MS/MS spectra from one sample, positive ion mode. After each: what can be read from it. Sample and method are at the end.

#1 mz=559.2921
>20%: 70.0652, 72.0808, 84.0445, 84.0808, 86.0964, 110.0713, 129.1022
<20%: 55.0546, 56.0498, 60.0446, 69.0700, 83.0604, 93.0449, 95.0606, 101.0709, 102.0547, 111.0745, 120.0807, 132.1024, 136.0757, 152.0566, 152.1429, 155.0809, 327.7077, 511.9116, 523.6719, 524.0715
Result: Small ions: 136.0757 C8H10NO+, 132.1024 C6H14NO2+, 129.1022 C6H13N2O+, 120.0807 C8H10N+, 110.0713 C5H8N3+, 102.0547 C4H8NO2+, 101.0709 C4H9N2O+, 93.0449 C5H5N2+, 86.0964 C5H12N+, 84.0808 C5H10N+, 84.0445 C4H6NO+, 83.0604 C4H7N2+, 72.0808 C4H10N+, 70.0652 C4H8N+, 56.0498 C3H6N+, 55.0546 C4H7+. Often a marker: 110.0713 (histidine immonium), 86.0964 (leucine or isoleucine immonium), 84.0808 (lysine or pipecolate immonium); isomers are possible. Retention 6.2 min.

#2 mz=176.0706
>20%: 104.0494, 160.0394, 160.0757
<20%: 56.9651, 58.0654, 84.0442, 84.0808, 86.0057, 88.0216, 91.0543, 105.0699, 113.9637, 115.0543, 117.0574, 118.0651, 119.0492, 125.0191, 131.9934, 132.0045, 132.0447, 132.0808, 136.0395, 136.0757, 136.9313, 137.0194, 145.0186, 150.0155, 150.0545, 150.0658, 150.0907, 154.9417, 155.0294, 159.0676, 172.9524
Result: Composition C10H10NO2+; not identified further. Retention 2.0 min.
Peaks:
- 91.0543 = C7H7+ loss of C3H3NO2
- 104.0494 = C7H6N+ loss of C3H4O2
- 105.0699 = C8H9+ loss of C2HNO2
- 115.0543 = C9H7+ loss of CH3NO2
- 119.0492 = C8H7O+ loss of C2H3NO
- 132.0447 = C8H6NO+ loss of C2H4O
- 132.0808 = C9H10N+ loss of CO2
- 136.0395 = C7H6NO2+ loss of C3H4
- 160.0394 = C9H6NO2+ loss of CH4

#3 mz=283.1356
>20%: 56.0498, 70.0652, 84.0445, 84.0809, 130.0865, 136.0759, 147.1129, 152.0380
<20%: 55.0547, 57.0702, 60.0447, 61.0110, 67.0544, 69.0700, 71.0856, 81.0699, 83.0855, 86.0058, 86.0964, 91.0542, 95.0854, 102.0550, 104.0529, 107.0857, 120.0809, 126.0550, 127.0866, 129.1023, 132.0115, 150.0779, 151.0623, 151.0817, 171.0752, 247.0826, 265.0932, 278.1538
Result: Small ions: 150.0779 C6H8N5+, 107.0857 C8H11+, 95.0854 C7H11+, 91.0542 C7H7+, 83.0855 C6H11+, 81.0699 C6H9+, 71.0856 C5H11+, 70.0652 C4H8N+, 69.0700 C5H9+, 67.0544 C5H7+, 60.0447 C2H6NO+, 57.0702 C4H9+, 56.0498 C3H6N+, 55.0547 C4H7+. Often a marker: 70.0652 (proline immonium); isomers are possible. Retention 0.5 min.

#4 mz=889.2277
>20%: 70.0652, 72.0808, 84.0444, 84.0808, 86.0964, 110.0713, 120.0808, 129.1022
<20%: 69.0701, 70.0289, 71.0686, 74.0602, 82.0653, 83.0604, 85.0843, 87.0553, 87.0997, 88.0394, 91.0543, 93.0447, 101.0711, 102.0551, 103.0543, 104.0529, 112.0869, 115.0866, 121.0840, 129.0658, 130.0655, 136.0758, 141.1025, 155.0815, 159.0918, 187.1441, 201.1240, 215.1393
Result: Small ions: 136.0758 C8H10NO+, 129.1022 C6H13N2O+, 120.0808 C8H10N+, 110.0713 C5H8N3+, 102.0551 C4H8NO2+, 101.0711 C4H9N2O+, 91.0543 C7H7+, 87.0553 C3H7N2O+, 86.0964 C5H12N+, 84.0808 C5H10N+, 84.0444 C4H6NO+, 83.0604 C4H7N2+, 74.0602 C3H8NO+, 72.0808 C4H10N+, 70.0652 C4H8N+. Often a marker: 136.0758 (tyrosine immonium), 120.0808 (phenylalanine immonium), 110.0713 (histidine immonium); isomers are possible. Retention 6.0 min.

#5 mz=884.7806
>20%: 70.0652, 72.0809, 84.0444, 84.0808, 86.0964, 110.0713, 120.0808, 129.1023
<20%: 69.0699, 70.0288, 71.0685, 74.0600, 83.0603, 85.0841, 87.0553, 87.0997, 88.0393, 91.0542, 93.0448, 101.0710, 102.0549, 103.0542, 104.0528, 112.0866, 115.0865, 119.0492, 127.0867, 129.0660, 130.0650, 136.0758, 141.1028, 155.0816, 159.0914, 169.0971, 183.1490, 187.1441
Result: Small ions: 159.0914 C10H11N2+, 136.0758 C8H10NO+, 129.1023 C6H13N2O+, 120.0808 C8H10N+, 110.0713 C5H8N3+, 102.0549 C4H8NO2+, 101.0710 C4H9N2O+, 93.0448 C5H5N2+, 91.0542 C7H7+, 87.0553 C3H7N2O+, 86.0964 C5H12N+, 84.0808 C5H10N+, 84.0444 C4H6NO+, 83.0603 C4H7N2+, 74.0600 C3H8NO+, 72.0809 C4H10N+, 70.0652 C4H8N+, 69.0699 C5H9+. Often a marker: 136.0758 (tyrosine immonium), 120.0808 (phenylalanine immonium), 110.0713 (histidine immonium); isomers are possible. Retention 6.1 min.

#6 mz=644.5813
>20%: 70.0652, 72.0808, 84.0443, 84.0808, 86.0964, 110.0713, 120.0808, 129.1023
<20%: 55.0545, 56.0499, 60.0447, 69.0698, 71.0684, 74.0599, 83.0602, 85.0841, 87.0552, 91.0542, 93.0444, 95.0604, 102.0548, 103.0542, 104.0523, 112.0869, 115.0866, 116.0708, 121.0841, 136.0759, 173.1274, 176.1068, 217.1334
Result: Formula candidates: C38H78NO6+ (74% of fragment height). Small ions: 136.0759 C8H10NO+, 129.1023 C6H13N2O+, 120.0808 C8H10N+, 116.0708 C5H10NO2+, 115.0866 C5H11N2O+, 112.0869 C5H10N3+, 110.0713 C5H8N3+, 102.0548 C4H8NO2+, 86.0964 C5H12N+, 84.0808 C5H10N+, 84.0443 C4H6NO+, 83.0602 C4H7N2+, 74.0599 C3H8NO+, 72.0808 C4H10N+, 70.0652 C4H8N+, 69.0698 C5H9+, 60.0447 C2H6NO+, 56.0499 C3H6N+, 55.0545 C4H7+. Often a marker: 120.0808 (phenylalanine immonium), 110.0713 (histidine immonium), 86.0964 (leucine or isoleucine immonium); isomers are possible. Retention 6.0 min.

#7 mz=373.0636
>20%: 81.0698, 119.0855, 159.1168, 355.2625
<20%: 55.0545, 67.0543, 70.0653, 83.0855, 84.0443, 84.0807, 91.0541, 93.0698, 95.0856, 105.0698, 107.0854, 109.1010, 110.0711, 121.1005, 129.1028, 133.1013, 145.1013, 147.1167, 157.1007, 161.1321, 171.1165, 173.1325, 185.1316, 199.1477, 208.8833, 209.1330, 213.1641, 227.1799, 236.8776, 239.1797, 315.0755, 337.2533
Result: Small ions: 161.1321 C12H17+, 159.1168 C12H15+, 157.1007 C12H13+, 147.1167 C11H15+, 145.1013 C11H13+, 133.1013 C10H13+, 119.0855 C9H11+, 110.0711 C5H8N3+, 107.0854 C8H11+, 105.0698 C8H9+, 95.0856 C7H11+, 93.0698 C7H9+, 91.0541 C7H7+, 84.0807 C5H10N+, 81.0698 C6H9+, 70.0653 C4H8N+, 67.0543 C5H7+, 55.0545 C4H7+. Often a marker: 70.0653 (proline immonium); isomers are possible. Retention 6.1 min.

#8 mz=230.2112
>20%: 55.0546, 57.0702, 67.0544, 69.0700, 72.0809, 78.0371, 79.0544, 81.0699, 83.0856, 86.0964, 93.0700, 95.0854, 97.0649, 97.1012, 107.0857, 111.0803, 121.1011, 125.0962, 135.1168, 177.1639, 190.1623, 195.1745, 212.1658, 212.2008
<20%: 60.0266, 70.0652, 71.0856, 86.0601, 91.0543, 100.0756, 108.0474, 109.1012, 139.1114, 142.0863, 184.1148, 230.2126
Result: Likely formula C13H27NO2 ([M+H]+, ion C13H28NO2+). Likely class: Fatty Acyls. Retention 2.6 min.
Peaks:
- 55.0546 = C4H7+
- 57.0702 = C4H9+
- 67.0544 = C5H7+
- 69.0700 = C5H9+
- 70.0652 = C4H8N+
- 71.0856 = C5H11+
- 72.0809 = C4H10N+
- 79.0544 = C6H7+
- 81.0699 = C6H9+
- 83.0856 = C6H11+
- 86.0601 = C4H8NO+
- 86.0964 = C5H12N+
- 91.0543 = C7H7+
- 93.0700 = C7H9+
- 95.0854 = C7H11+
- 97.0649 = C6H9O+
- 97.1012 = C7H13+
- 100.0756 = C5H10NO+
- 107.0857 = C8H11+
- 109.1012 = C8H13+
- 111.0803 = C7H11O+
- 121.1011 = C9H13+
- 125.0962 = C8H13O+
- 135.1168 = C10H15+ loss of C3H13NO2
- 177.1639 = C13H21+ loss of 2 H2O + NH3
- 195.1745 = C13H23O+ loss of H2O + NH3
- 212.2008 = C13H26NO+ loss of H2O
- 230.2126 = C13H28NO2+ precursor
Structure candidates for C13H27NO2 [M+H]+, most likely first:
- NC(=O)CCCCCCCCCCCCO (in silico) 7%
- 13-amino-tridecanoic acid, NCCCCCCCCCCCCC(=O)O 5%
- 12-aminotridecanoic acid, CC(N)CCCCCCCCCCC(=O)O 5%
- not listed 83%

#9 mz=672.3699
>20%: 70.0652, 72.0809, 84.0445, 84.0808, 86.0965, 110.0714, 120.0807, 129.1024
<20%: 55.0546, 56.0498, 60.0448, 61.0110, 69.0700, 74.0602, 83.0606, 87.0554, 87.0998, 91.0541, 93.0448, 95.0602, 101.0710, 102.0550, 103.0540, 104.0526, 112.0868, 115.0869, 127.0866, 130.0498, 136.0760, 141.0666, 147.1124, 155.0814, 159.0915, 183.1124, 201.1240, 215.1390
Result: Formula candidates: C32H54N3O12+ (96% of fragment height). Small ions: 136.0760 C8H10NO+, 129.1024 C6H13N2O+, 120.0807 C8H10N+, 110.0714 C5H8N3+, 102.0550 C4H8NO2+, 101.0710 C4H9N2O+, 87.0554 C3H7N2O+, 86.0965 C5H12N+, 84.0808 C5H10N+, 84.0445 C4H6NO+, 83.0606 C4H7N2+, 72.0809 C4H10N+, 70.0652 C4H8N+, 60.0448 C2H6NO+, 56.0498 C3H6N+, 55.0546 C4H7+. Often a marker: 136.0760 (tyrosine immonium), 120.0807 (phenylalanine immonium), 110.0714 (histidine immonium); isomers are possible. Retention 6.1 min.

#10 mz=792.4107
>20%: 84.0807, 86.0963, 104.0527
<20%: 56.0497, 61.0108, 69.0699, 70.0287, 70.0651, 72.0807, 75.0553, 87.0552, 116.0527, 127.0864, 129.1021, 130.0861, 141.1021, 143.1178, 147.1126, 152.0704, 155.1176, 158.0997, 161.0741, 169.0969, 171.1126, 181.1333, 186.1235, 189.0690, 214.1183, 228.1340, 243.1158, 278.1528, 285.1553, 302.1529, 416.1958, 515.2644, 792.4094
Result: Tentative composition C33H62N9O9S2+. Retention 2.2 min.
Peaks:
- 56.0497 = C3H6N+
- 61.0108 = C2H5S+
- 69.0699 = C5H9+
- 70.0287 = C3H4NO+
- 70.0651 = C4H8N+
- 72.0807 = C4H10N+
- 84.0807 = C5H10N+
- 86.0963 = C5H12N+
- 87.0552 = C3H7N2O+
- 104.0527 = C4H10NS+
- 127.0864 = C6H11N2O+
- 129.1021 = C6H13N2O+
- 130.0861 = C6H12NO2+
- 141.1021 = C7H13N2O+
- 143.1178 = C7H15N2O+
- 147.1126 = C6H15N2O2+
- 155.1176 = C8H15N2O+
- 158.0997 = C8H16NS+
- 161.0741 = C6H13N2OS+
- 171.1126 = C8H15N2O2+
- 186.1235 = C8H16N3O2+
- 214.1183 = C9H16N3O3+
- 278.1528 = C11H24N3O3S+
- 792.4094 = C33H62N9O9S2+ precursor

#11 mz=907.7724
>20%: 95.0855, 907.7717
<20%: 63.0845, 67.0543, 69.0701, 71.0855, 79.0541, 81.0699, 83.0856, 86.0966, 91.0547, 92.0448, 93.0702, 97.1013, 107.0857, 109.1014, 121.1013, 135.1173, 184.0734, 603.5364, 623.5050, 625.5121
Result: Small ions: 135.1173 C10H15+, 121.1013 C9H13+, 109.1014 C8H13+, 107.0857 C8H11+, 97.1013 C7H13+, 95.0855 C7H11+, 93.0702 C7H9+, 91.0547 C7H7+, 86.0966 C5H12N+, 83.0856 C6H11+, 81.0699 C6H9+, 79.0541 C6H7+, 71.0855 C5H11+, 69.0701 C5H9+, 67.0543 C5H7+. Retention 5.4 min.

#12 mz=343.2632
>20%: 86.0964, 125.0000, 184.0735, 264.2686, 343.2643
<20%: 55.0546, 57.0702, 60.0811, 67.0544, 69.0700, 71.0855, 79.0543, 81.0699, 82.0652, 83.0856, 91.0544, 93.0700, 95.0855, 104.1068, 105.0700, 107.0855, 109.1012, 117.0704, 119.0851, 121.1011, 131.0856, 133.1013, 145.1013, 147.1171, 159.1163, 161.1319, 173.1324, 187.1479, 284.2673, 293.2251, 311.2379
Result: Small ions: 159.1163 C12H15+, 145.1013 C11H13+, 133.1013 C10H13+, 131.0856 C10H11+, 119.0851 C9H11+, 117.0704 C9H9+, 109.1012 C8H13+, 107.0855 C8H11+, 105.0700 C8H9+, 95.0855 C7H11+, 93.0700 C7H9+, 91.0544 C7H7+, 86.0964 C5H12N+, 82.0652 C5H8N+, 81.0699 C6H9+, 79.0543 C6H7+, 69.0700 C5H9+, 67.0544 C5H7+, 60.0811 C3H10N+, 57.0702 C4H9+, 55.0546 C4H7+. Retention 5.0 min.

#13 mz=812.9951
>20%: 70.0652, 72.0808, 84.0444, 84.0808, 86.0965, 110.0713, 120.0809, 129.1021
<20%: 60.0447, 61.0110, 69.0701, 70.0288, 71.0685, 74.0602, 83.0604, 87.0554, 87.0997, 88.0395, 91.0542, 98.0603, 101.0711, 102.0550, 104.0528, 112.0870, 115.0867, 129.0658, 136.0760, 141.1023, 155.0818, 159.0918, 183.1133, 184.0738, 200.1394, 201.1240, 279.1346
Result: Small ions: 159.0918 C10H11N2+, 136.0760 C8H10NO+, 129.1021 C6H13N2O+, 120.0809 C8H10N+, 110.0713 C5H8N3+, 102.0550 C4H8NO2+, 101.0711 C4H9N2O+, 87.0554 C3H7N2O+, 86.0965 C5H12N+, 84.0808 C5H10N+, 84.0444 C4H6NO+, 83.0604 C4H7N2+, 74.0602 C3H8NO+, 72.0808 C4H10N+, 70.0652 C4H8N+, 69.0701 C5H9+, 60.0447 C2H6NO+. Often a marker: 120.0809 (phenylalanine immonium), 110.0713 (histidine immonium), 84.0808 (lysine or pipecolate immonium); isomers are possible. Retention 6.0 min.

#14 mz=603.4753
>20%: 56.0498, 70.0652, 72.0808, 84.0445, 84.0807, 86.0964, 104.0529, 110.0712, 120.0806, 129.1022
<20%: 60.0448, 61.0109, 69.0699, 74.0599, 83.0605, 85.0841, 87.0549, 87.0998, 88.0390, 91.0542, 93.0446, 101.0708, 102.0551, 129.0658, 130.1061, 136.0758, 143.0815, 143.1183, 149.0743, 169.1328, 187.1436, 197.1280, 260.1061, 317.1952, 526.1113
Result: Small ions: 143.1183 C7H15N2O+, 136.0758 C8H10NO+, 129.1022 C6H13N2O+, 120.0806 C8H10N+, 110.0712 C5H8N3+, 102.0551 C4H8NO2+, 86.0964 C5H12N+, 84.0807 C5H10N+, 84.0445 C4H6NO+, 83.0605 C4H7N2+, 74.0599 C3H8NO+, 72.0808 C4H10N+, 70.0652 C4H8N+, 69.0699 C5H9+, 60.0448 C2H6NO+, 56.0498 C3H6N+. Often a marker: 136.0758 (tyrosine immonium), 120.0806 (phenylalanine immonium), 110.0712 (histidine immonium); isomers are possible. Retention 6.0 min.

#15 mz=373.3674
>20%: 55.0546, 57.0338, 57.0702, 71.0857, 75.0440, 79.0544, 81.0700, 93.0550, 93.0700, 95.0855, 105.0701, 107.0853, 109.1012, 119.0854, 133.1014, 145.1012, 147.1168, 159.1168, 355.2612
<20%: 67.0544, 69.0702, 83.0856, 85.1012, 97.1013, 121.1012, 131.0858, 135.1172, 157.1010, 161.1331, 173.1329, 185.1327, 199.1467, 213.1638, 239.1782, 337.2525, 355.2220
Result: Composition C23H49O3+; not identified further. Likely class: Glycerolipids. Retention 0.2 min.
Peaks:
- 55.0546 = C4H7+
- 57.0338 = C3H5O+
- 57.0702 = C4H9+
- 67.0544 = C5H7+
- 69.0702 = C5H9+
- 71.0857 = C5H11+
- 75.0440 = C3H7O2+
- 79.0544 = C6H7+
- 81.0700 = C6H9+
- 83.0856 = C6H11+
- 85.1012 = C6H13+
- 93.0550 = C3H9O3+
- 93.0700 = C7H9+
- 95.0855 = C7H11+
- 97.1013 = C7H13+
- 107.0853 = C8H11+
- 109.1012 = C8H13+
- 121.1012 = C9H13+
- 135.1172 = C10H15+

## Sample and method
Sample origin: Mus musculus
MS platform: Q Exactive
Distance from anus: 25 cm
Method: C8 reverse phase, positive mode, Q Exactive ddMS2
Setting: jejunum
Health: healthy
Material: small intestine tissue
Time: 89 days post infection
Treatment: uninfected control
Title: Mice GIMap Small-Intestine Positive
